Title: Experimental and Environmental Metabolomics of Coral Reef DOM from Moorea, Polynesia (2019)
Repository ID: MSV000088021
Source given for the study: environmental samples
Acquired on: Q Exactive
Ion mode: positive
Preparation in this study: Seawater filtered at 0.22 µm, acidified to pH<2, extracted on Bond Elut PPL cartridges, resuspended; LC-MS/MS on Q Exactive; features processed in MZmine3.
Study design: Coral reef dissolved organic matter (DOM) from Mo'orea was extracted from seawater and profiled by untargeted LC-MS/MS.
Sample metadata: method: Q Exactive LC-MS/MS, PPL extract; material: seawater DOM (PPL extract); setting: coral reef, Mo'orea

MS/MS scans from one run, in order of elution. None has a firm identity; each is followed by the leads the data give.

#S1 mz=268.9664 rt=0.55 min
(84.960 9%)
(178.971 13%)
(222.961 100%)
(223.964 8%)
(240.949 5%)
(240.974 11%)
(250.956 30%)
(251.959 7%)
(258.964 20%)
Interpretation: Likely inorganic or metal-containing ion.

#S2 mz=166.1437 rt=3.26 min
(86.097 5%)
(93.028 9%)
(105.034 8%)
(105.070 54%)
(117.091 75%) (C6H13O2+)
(120.081 5%)
(124.076 14%)
(128.144 10%)
(131.107 69%) (C7H15O2+)
(138.090 4%)
(138.101 4%)
(148.075 11%)
(149.117 100%) (C7H17O3+)
Interpretation: Ion formula probably C7H20NO3+. This spectrum alone may not be enough to confirm it.

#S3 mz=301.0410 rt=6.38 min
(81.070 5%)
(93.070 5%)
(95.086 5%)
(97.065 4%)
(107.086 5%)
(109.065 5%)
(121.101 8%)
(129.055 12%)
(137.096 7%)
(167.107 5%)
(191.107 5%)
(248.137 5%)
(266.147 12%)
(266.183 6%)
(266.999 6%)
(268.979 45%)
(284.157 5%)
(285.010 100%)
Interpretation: By mass alone: 93.070 C7H9+, 81.070 C6H9+. Formula: undetermined. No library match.
